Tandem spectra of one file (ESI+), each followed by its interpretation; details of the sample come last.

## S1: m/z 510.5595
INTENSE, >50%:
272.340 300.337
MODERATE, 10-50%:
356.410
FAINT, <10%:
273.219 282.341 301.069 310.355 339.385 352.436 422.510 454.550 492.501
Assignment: Composition C34H72NO+; not identified further. This scan alone may not settle the call. Eluted at 71.3 min.

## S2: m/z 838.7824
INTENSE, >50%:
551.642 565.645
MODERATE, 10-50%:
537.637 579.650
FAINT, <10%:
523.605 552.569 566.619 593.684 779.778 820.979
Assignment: Composition C52H104NO6+; not identified further. This scan alone may not settle the call. Eluted at 71.3 min.

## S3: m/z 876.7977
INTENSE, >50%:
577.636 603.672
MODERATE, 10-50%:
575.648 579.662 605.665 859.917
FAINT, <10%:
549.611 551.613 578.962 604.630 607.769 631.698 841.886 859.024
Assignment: Composition C55H106NO6+; not identified further. This scan alone may not settle the call. Eluted at 71.5 min.

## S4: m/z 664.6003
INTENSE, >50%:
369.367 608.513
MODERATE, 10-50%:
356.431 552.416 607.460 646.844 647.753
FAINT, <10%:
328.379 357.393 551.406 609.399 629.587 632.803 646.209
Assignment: Reads as inorganic or metal-containing ion. This scan alone may not settle the call. Eluted at 71.6 min.

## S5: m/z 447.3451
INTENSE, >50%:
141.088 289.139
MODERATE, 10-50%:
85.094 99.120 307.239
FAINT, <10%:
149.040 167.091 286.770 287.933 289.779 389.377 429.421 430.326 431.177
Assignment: Best ion formula, uncertain: C28H47O4+. This scan alone may not settle the call. Some main peaks are unassigned, so the spectrum may be mixed. Eluted at 71.6 min.

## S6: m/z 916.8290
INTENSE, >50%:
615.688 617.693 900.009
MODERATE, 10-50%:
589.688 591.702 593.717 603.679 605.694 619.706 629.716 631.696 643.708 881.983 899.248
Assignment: Best ion formula, uncertain: C58H110NO6+. Eluted at 71.7 min.

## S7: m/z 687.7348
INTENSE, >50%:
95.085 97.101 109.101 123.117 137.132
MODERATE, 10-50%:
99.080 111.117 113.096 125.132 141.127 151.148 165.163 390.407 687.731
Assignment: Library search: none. Ranked ion formulas (unconfirmed): C48H95O+, score 0.35. By mass alone: 165.163 C12H21+, 151.148 C11H19+, 137.132 C10H17+, 125.132 C9H17+, 123.117 C9H15+, 111.117 C8H15+, 109.101 C8H13+, 97.101 C7H13+, 95.085 C7H11+. Eluted at 71.7 min.

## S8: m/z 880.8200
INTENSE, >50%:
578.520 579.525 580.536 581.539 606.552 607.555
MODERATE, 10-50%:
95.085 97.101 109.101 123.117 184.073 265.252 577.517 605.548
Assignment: Best ion formula, uncertain: C55H108NO6+. The selected precursor is its M+2 isotope peak. Eluted at 71.7 min.

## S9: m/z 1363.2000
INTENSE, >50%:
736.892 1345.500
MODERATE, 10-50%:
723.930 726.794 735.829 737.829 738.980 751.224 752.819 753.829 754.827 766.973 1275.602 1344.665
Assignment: Best ion formula, uncertain: C94H156NO4+. Another ion of the same compound would help confirm this. Some main peaks are unassigned, so the spectrum may be mixed. Eluted at 71.7 min.

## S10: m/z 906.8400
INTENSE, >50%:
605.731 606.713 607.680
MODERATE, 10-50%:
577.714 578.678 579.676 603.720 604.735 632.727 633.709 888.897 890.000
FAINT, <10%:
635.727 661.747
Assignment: Best ion formula, uncertain: C57H112NO6+. This scan alone may not settle the call. Eluted at 71.7 min.

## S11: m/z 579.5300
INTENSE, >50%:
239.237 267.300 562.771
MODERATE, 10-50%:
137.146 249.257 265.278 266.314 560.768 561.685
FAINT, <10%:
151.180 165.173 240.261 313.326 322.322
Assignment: Composition C37H71O4+; not identified further. This scan alone may not settle the call. Eluted at 71.8 min.

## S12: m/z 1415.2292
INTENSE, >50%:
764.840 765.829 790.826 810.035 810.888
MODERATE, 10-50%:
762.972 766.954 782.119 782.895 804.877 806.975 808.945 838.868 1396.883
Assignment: Best ion formula, uncertain: C98H160NO4+. Another ion of the same compound would help confirm this. Some main peaks are unassigned, so the spectrum may be mixed. Eluted at 72.0 min.

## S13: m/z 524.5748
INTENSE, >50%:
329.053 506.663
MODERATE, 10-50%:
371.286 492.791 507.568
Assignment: Composition C35H74NO+; not identified further. This scan alone may not settle the call. Eluted at 72.0 min.

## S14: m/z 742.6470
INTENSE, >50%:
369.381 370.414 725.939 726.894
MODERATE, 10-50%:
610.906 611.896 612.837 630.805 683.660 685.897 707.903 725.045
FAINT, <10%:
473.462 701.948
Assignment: Composition C51H84NO2+; not identified further. This scan alone may not settle the call. Some main peaks are unassigned, so the spectrum may be mixed. Eluted at 72.0 min.

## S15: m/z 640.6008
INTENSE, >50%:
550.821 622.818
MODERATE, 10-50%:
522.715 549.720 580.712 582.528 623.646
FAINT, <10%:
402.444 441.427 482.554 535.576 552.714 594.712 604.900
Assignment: Reads as inorganic or metal-containing ion. Eluted at 72.0 min.

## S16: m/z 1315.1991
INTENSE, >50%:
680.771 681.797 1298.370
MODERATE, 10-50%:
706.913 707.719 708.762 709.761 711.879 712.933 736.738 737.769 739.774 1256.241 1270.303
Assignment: Best ion formula, uncertain: C90H156NO4+. Another ion of the same compound would help confirm this. Some main peaks are unassigned, so the spectrum may be mixed. Eluted at 72.2 min.

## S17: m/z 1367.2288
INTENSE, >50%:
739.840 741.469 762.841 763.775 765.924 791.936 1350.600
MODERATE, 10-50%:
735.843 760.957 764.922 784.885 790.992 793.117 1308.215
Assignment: Best ion formula, uncertain: C94H160NO4+. Another ion of the same compound would help confirm this. Some main peaks are unassigned, so the spectrum may be mixed. Eluted at 72.3 min.

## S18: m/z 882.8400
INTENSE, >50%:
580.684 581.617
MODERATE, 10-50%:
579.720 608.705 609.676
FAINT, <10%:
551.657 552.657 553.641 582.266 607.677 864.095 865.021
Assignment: Best ion formula, uncertain: C55H110NO6+. The selected precursor is its M+2 isotope peak. Eluted at 72.4 min.

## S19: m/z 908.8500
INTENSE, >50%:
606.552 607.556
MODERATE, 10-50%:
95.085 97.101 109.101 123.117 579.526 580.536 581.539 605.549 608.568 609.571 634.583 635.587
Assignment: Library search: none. No formula scored well. By mass alone: 123.117 C9H15+, 109.101 C8H13+, 97.101 C7H13+, 95.085 C7H11+. Eluted at 72.4 min.

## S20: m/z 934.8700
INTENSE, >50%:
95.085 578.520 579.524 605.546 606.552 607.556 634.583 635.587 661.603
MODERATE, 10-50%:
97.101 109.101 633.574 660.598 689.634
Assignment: Best ion formula, uncertain: C59H114NO6+. Class: Glycerolipids. The selected precursor is its M+2 isotope peak. Eluted at 72.4 min.

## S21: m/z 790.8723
INTENSE, >50%:
790.871 [C54H112NO+ precursor]
MODERATE, 10-50%:
534.596 [C37H76N+]
FAINT, <10%:
506.563 [C35H72N+] 520.580 [C36H74N+] 535.599 538.591 [C36H76NO+] 562.628 [C39H80N+] 772.861 [C54H110N+ (H2O lost)] 773.866
Assignment: [M+H]+ of C54H111NO; a weak lead is N,N-dioctadecyloctadecan-1-amine oxide, CCCCCCCCCCCCCCCCCC[N+]([O-])(CCCCCCCCCCCCCCCCCC)CCCCCCCCCCCCCCCCCC or something close to it. Eluted at 72.5 min.
Chance of each structure for C54H111NO [M+H]+: N,N-dioctadecyloctadecan-1-amine oxide, CCCCCCCCCCCCCCCCCC[N+]([O-])(CCCCCCCCCCCCCCCCCC)CCCCCCCCCCCCCCCCCC, p=0.60; something else, p=0.40

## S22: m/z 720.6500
INTENSE, >50%:
370.347 [C26H44N+] 371.336
MODERATE, 10-50%:
369.363 702.783 703.778
FAINT, <10%:
183.993 338.408 351.193 353.341 [C23H45O2+] 356.382 579.499 [C36H67O5+] 660.627 [C43H82NO3+ (C2H4O2 lost)] 688.887 701.904
Assignment: Best ion formula, uncertain: C45H86NO5+. Eluted at 72.5 min.

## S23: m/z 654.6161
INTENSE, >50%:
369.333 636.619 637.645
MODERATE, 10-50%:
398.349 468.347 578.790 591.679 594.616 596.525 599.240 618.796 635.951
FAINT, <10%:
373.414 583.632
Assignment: Reads as inorganic or metal-containing ion. Eluted at 72.5 min.

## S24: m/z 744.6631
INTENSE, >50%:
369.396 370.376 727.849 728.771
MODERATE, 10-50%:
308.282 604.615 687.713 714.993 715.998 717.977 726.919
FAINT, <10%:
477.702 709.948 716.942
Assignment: Best ion formula, uncertain: C51H86NO2+. This scan alone may not settle the call. Eluted at 72.6 min.

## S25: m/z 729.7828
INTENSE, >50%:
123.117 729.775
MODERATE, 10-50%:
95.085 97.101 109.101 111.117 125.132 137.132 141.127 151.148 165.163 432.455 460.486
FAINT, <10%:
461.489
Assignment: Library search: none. Ranked ion formulas (unconfirmed): C51H101O+, score 0.52. The first would be C51H100O as [M+H]+. If C51H101O+: assigned ions: 165.163 C12H21+, 151.148 C11H19+, 141.127 C9H17O+, 137.132 C10H17+, 125.132 C9H17+, 123.117 C9H15+, 111.117 C8H15+, 109.101 C8H13+, 97.101 C7H13+, 95.085 C7H11+. Eluted at 72.6 min.

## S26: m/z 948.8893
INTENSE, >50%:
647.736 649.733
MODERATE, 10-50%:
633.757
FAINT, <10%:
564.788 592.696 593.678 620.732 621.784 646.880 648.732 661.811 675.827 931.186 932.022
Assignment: Best ion formula, uncertain: C60H118NO6+. This scan alone may not settle the call. Eluted at 72.7 min.

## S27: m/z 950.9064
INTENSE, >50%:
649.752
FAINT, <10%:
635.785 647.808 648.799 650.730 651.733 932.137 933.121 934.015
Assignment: Best ion formula, uncertain: C60H120NO6+. This scan alone may not settle the call. Eluted at 72.8 min.

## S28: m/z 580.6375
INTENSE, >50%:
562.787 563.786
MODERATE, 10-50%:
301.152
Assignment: Best ion formula, uncertain: C39H82NO+. This scan alone may not settle the call. Eluted at 72.8 min.

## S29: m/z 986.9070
INTENSE, >50%:
631.696 659.742 [C47H95+] 687.740 [C48H95O+]
MODERATE, 10-50%:
603.661 715.770 [C50H99O+] 970.076
FAINT, <10%:
575.636 577.691 685.786 688.364 689.591 713.881 952.061 969.435
Assignment: Best ion formula, uncertain: C63H120NO6+. Eluted at 72.9 min.

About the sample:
Organism: Homo sapiens
Mass spectrometer: LTQ Orbitrap Velos
Treatment: icMERS-CoV infection
Time: 24 h
Method: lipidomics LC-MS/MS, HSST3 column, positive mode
Material: primary lung fibroblasts
Data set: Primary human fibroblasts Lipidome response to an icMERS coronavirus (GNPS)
